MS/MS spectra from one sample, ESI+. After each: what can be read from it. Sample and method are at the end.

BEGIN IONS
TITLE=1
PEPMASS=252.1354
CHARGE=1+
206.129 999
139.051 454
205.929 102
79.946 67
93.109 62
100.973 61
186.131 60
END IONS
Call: No annotation. It comes off at 38.7 min.

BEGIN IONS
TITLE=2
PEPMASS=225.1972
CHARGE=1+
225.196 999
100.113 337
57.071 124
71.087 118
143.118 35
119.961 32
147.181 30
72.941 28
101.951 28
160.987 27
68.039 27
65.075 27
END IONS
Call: Small ions: 100.113 C6H14N+, 71.087 C5H11+, 57.071 C4H9+. It comes off at 38.7 min.

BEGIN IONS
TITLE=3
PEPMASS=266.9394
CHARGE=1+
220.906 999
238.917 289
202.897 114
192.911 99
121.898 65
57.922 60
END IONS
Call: Reads as inorganic or metal-containing ion. It comes off at 38.9 min.

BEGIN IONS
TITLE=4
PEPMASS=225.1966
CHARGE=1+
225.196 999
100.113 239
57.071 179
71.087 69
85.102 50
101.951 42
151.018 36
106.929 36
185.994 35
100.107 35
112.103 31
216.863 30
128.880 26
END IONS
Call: Small ions: 100.113 C6H14N+, 85.102 C6H13+, 71.087 C5H11+, 57.071 C4H9+. It comes off at 39.1 min.

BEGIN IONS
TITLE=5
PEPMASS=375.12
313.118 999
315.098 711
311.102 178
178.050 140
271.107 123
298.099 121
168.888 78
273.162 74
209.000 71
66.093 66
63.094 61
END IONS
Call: Not annotated. It comes off at 39.1 min.

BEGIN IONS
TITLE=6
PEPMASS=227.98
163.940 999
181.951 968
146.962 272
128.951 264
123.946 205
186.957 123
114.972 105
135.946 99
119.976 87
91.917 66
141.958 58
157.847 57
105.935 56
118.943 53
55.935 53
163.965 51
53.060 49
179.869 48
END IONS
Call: Reads as inorganic or metal-containing ion. It comes off at 39.3 min.

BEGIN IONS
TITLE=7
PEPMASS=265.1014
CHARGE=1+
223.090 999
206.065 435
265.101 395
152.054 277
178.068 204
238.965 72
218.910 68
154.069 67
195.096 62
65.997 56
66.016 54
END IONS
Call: Unassigned. It comes off at 39.4 min.

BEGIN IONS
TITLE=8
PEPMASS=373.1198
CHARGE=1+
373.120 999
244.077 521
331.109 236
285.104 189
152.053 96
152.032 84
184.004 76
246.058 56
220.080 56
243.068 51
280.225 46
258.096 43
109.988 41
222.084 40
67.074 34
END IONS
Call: No confident match or formula. It comes off at 39.4 min.

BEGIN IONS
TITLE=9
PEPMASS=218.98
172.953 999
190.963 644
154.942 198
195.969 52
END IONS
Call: Reads as inorganic or metal-containing ion. It comes off at 39.5 min.

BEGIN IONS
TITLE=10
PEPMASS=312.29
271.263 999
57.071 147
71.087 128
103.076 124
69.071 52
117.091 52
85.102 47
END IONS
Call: Small ions: 71.087 C5H11+, 69.071 C5H9+, 57.071 C4H9+. It comes off at 39.5 min.

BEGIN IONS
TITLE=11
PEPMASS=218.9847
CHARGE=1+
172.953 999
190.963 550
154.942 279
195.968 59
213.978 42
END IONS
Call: Reads as inorganic or metal-containing ion. It comes off at 39.5 min.

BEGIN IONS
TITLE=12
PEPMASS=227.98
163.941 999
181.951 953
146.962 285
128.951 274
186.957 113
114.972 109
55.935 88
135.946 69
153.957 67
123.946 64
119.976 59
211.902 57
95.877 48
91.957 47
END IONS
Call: Reads as inorganic or metal-containing ion. It comes off at 39.8 min.

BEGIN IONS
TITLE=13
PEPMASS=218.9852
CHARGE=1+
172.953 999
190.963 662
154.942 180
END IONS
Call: Reads as inorganic or metal-containing ion. It comes off at 39.8 min.

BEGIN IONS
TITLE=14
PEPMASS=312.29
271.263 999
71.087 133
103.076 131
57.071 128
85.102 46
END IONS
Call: Small ions: 71.087 C5H11+, 57.071 C4H9+. It comes off at 40.0 min.

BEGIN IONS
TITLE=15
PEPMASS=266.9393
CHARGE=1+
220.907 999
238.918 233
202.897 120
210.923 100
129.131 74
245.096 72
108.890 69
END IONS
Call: Reads as inorganic or metal-containing ion. It comes off at 40.2 min.

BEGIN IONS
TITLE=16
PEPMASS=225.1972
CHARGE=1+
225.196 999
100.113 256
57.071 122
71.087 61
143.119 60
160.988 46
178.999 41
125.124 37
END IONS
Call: Small ions: 100.113 C6H14N+, 71.087 C5H11+, 57.071 C4H9+. It comes off at 40.3 min.

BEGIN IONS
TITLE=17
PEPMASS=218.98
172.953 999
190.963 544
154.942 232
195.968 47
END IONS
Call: Reads as inorganic or metal-containing ion. It comes off at 40.6 min.

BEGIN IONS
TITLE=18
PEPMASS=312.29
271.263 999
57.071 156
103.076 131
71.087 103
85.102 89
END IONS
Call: Small ions: 85.102 C6H13+, 71.087 C5H11+, 57.071 C4H9+. It comes off at 40.7 min.

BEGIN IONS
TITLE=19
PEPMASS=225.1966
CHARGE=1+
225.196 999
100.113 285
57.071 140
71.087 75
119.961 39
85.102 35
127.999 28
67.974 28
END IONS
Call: Small ions: 100.113 C6H14N+, 85.102 C6H13+, 71.087 C5H11+, 57.071 C4H9+. It comes off at 40.7 min.

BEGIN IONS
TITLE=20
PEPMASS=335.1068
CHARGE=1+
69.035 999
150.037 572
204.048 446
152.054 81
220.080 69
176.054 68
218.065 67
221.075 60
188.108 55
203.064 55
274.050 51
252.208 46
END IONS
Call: No annotation. It comes off at 41.0 min.

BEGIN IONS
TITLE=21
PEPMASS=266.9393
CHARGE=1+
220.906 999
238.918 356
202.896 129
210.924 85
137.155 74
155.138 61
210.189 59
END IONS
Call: Reads as inorganic or metal-containing ion. It comes off at 41.1 min.

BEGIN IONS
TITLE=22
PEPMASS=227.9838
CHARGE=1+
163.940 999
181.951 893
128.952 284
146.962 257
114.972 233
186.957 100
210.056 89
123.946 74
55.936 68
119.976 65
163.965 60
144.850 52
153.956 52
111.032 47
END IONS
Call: Reads as inorganic or metal-containing ion. It comes off at 41.2 min.

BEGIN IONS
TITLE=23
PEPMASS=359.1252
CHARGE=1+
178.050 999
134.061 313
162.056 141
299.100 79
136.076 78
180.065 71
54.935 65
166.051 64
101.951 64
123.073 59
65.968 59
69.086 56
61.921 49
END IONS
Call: Unassigned. It comes off at 41.2 min.

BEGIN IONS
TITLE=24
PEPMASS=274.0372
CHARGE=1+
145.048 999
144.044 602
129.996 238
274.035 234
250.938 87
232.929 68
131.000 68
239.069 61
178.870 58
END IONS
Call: Ion formula probably C13H9N2O3S+. What was isolated is the M+1 isotope of that ion. It comes off at 41.2 min.

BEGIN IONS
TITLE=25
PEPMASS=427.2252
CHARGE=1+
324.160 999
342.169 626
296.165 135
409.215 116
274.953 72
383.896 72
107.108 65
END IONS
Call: Not annotated. It comes off at 41.2 min.

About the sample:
Source: Streptomyces coelicolor
Acquired on: Diones UltiMate 3000
Preparation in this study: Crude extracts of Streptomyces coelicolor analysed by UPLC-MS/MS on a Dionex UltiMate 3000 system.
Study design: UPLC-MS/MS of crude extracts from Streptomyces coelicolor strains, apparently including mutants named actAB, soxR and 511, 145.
Study: Streptomyces data August 2019
